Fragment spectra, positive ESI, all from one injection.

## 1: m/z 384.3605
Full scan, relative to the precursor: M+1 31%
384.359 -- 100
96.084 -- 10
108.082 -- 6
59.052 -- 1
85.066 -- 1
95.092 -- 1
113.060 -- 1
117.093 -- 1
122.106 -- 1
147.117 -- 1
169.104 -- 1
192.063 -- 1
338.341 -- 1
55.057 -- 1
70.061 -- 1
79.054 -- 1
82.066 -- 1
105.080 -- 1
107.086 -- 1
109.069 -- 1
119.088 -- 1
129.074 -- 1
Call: By mass alone: 117.093 C6H13O2+, 108.082 C7H10N+. Formula: undetermined. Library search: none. tR 69 s.

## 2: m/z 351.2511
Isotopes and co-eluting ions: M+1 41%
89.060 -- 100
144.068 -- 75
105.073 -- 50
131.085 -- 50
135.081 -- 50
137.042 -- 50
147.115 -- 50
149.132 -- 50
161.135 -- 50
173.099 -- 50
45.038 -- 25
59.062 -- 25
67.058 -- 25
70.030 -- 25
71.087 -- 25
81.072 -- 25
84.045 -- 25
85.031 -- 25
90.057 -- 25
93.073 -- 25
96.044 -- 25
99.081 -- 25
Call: Best ion formula, uncertain: C21H35O4+. Some main peaks are unassigned, so the spectrum may be mixed. tR 71 s.

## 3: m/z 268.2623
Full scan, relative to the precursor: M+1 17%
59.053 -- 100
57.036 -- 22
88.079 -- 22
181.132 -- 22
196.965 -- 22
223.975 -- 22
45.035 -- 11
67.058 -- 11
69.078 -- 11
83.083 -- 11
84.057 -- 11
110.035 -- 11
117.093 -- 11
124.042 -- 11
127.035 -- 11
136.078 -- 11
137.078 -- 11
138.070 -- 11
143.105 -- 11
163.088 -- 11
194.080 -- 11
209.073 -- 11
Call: Composition C17H34NO+; not identified further. Another ion of the same compound would help confirm this. Some main peaks are unassigned, so the spectrum may be mixed. tR 70 s.

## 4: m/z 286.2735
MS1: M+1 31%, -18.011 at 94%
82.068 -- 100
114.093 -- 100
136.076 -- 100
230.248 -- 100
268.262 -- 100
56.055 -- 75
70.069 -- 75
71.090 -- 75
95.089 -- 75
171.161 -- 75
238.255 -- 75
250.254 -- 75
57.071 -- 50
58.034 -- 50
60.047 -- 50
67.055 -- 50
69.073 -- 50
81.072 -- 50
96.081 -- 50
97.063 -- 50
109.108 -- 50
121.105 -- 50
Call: Composition C17H36NO2+; not identified further. Some main peaks are unassigned, so the spectrum may be mixed. tR 70 s.

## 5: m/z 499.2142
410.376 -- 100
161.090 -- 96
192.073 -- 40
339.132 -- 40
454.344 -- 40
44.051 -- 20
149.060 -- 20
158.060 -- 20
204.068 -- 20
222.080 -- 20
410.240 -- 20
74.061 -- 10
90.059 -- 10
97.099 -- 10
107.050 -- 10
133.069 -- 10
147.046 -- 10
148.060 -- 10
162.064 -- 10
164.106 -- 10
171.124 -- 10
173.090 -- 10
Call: By mass alone: 74.061 C3H8NO+, 44.051 C2H6N+. Formula: undetermined. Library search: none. tR 68 s.

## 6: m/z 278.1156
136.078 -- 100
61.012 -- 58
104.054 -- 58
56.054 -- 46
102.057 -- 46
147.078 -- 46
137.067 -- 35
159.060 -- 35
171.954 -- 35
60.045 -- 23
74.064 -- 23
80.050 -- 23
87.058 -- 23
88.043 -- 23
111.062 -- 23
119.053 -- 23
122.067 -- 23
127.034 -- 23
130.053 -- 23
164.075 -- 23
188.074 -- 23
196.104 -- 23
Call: By mass alone: 102.057 C4H8NO2+, 80.050 C5H6N+, 60.045 C2H6NO+. Ranked ion formulas (unconfirmed): C10H20N3O4S+ (score 0.10, explains 67%). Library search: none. tR 68 s.

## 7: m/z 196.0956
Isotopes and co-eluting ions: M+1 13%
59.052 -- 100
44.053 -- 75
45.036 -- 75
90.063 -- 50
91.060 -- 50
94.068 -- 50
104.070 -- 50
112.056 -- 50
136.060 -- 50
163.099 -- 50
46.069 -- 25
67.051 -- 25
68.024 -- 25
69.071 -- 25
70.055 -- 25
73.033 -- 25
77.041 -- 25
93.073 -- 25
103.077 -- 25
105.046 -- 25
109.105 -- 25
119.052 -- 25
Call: By mass alone: 104.070 C4H10NO2+, 103.077 C5H11O2+, 69.071 C5H9+. Formula: undetermined. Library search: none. tR 69 s.

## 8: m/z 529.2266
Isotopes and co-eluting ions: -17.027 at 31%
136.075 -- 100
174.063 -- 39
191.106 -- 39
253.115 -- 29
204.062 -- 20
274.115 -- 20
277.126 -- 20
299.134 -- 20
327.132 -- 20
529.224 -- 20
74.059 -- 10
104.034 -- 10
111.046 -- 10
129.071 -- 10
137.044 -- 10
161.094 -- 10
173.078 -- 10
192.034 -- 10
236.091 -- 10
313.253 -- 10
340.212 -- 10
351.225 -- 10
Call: By mass alone: 129.071 C10H9+, 104.034 C3H6NO3+. Formula: undetermined. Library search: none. tR 68 s.

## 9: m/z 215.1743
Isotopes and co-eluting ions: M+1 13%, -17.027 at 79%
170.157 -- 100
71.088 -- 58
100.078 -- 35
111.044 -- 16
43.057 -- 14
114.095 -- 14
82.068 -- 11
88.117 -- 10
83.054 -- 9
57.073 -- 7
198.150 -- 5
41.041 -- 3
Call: Formula: undetermined. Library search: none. tR 68 s.

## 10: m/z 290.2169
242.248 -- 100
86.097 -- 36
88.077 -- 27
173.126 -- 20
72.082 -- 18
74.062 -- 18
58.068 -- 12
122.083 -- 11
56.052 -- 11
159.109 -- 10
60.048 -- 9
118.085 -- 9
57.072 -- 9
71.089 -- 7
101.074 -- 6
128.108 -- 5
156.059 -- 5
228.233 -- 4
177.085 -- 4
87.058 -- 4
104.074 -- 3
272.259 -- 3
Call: By mass alone: 88.077 C4H10NO+, 86.097 C5H12N+, 72.082 C4H10N+. Commonly read as 86.097 (leucine or isoleucine immonium), though other structures fit. Formula: undetermined. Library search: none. tR 71 s.

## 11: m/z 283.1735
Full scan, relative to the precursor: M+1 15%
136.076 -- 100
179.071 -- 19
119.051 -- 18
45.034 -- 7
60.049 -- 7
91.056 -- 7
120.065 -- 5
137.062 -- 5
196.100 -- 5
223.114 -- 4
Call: By mass alone: 120.065 C4H10NO3+, 45.034 C2H5O+. Ranked ion formulas (unconfirmed): C13H23N4O3+ (score 0.09, explains 70%). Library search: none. tR 70 s.

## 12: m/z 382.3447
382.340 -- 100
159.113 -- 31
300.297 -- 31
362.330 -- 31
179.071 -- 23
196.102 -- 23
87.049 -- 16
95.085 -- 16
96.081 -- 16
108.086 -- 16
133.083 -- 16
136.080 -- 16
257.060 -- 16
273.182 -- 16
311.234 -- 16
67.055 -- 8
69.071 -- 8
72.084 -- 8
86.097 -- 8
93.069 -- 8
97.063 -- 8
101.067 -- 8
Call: By mass alone: 86.097 C5H12N+, 69.071 C5H9+, 67.055 C5H7+. Commonly read as 86.097 (leucine or isoleucine immonium), though other structures fit. Formula: undetermined. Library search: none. tR 70 s.

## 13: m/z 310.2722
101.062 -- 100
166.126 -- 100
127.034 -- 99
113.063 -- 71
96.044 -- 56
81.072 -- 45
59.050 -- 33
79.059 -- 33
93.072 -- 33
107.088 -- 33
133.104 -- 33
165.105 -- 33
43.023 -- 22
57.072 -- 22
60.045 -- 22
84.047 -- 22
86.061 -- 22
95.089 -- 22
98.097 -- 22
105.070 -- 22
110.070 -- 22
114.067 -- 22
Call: By mass alone: 107.088 C8H11+, 98.097 C6H12N+, 93.072 C7H9+, 86.061 C4H8NO+, 81.072 C6H9+, 60.045 C2H6NO+, 59.050 C3H7O+. Formula: undetermined. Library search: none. tR 70 s.

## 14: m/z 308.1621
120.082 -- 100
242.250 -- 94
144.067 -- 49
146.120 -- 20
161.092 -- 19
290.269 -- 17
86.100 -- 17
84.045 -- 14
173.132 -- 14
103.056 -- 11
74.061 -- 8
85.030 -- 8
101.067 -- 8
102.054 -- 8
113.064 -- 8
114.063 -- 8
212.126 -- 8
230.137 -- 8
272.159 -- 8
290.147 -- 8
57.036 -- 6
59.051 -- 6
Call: By mass alone: 161.092 C6H13N2O3+, 146.120 C7H16NO2+, 144.067 C6H10NO3+, 120.082 C8H10N+, 102.054 C4H8NO2+, 85.030 C4H5O2+, 84.045 C4H6NO+, 74.061 C3H8NO+, 59.051 C3H7O+. Commonly read as 120.082 (phenylalanine immonium), though other structures fit. Formula: undetermined. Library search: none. tR 71 s.

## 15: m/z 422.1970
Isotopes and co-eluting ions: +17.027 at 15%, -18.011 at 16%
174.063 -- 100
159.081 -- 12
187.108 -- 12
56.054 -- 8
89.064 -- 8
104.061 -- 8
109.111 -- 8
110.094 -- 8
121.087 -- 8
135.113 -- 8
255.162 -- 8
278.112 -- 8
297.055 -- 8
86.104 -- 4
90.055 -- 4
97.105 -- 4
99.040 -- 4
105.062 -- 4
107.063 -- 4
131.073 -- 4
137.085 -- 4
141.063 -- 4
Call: By mass alone: 135.113 C5H15N2O2+, 121.087 C5H13O3+. Formula: undetermined. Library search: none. tR 68 s.

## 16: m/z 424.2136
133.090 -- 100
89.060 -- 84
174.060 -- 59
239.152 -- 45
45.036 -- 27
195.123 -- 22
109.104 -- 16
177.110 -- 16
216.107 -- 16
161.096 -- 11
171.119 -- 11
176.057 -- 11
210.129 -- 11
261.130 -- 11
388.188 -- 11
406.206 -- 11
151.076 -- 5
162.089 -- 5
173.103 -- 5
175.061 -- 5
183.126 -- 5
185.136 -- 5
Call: By mass alone: 171.119 C13H15+, 89.060 C4H9O2+. Commonly read as 89.060 (polyethylene glycol unit), though other structures fit. Formula: undetermined. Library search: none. The spectrum may be mixed. tR 67 s.

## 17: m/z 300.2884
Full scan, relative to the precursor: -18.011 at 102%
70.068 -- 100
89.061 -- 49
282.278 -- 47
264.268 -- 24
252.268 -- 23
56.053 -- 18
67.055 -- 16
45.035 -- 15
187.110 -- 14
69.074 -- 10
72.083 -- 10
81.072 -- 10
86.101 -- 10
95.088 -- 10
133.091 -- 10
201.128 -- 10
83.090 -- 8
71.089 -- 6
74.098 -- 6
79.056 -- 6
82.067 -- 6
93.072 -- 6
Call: Composition C18H38NO2+; not identified further. tR 68 s.

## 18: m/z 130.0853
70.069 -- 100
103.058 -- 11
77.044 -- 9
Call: Best ion formula, uncertain: C6H12NO2+. Possibly formed in the source. Some main peaks are unassigned, so the spectrum may be mixed. tR 69 s.

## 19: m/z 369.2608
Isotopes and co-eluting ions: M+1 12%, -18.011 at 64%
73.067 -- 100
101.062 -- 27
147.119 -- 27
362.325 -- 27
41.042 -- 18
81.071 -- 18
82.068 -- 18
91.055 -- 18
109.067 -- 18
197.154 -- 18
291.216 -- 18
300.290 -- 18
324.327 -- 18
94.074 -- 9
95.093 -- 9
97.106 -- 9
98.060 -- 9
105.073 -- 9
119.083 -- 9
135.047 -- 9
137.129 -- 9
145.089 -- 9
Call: Precursor loses C6H6 to 291.216. By mass alone: 101.062 C5H9O2+, 91.055 C7H7+, 81.071 C6H9+. Commonly read as 91.055 (benzyl or tropylium), though other structures fit. Formula: undetermined. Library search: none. tR 67 s.

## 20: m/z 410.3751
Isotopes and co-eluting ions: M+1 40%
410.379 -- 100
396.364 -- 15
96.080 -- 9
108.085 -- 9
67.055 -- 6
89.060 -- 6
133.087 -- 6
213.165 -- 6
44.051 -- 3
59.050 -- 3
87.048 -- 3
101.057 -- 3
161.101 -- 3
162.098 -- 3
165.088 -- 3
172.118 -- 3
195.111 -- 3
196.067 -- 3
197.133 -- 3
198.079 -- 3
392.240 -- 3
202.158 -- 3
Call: By mass alone: 89.060 C4H9O2+, 67.055 C5H7+, 59.050 C3H7O+, 44.051 C2H6N+. Commonly read as 89.060 (polyethylene glycol unit), though other structures fit. Formula: undetermined. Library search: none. tR 68 s.

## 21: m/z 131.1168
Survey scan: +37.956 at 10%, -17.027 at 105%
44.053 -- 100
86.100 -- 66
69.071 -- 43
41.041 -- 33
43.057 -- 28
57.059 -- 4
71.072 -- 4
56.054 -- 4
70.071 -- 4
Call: Best ion formula, uncertain: C6H15N2O+. The call may need more than this one scan. Some main peaks are unassigned, so the spectrum may be mixed. tR 71 s.

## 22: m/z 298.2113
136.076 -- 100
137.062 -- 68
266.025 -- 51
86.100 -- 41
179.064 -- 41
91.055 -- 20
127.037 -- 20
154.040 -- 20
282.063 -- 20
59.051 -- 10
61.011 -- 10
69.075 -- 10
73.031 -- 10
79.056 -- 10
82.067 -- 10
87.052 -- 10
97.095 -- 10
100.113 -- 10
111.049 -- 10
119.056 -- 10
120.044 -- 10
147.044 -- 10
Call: By mass alone: 100.113 C6H14N+, 91.055 C7H7+, 82.067 C5H8N+, 79.056 C6H7+, 59.051 C3H7O+. Commonly read as 91.055 (benzyl or tropylium), though other structures fit. Formula: undetermined. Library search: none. tR 69 s.

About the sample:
Organism: Haliotis discus hannai
MS platform: ABI Sciex 5600 TripleTOF
Acclimation: 30 °C for 62 days
Material: hepatopancreas
Treatment: 31 °C acute heat for 3 hours
Method: positive ion mode, HILIC
Run details: heat exposure: group H exposure to 31°C for 3hours; chromatography: HILIC; Acquity UPLC BEH Amide (100 x 2.1mm, 1.7µm)
Project: Metabolomics Adaptation of Juvenile Pacific Abalone Haliotis discus hannai to Heat Stress
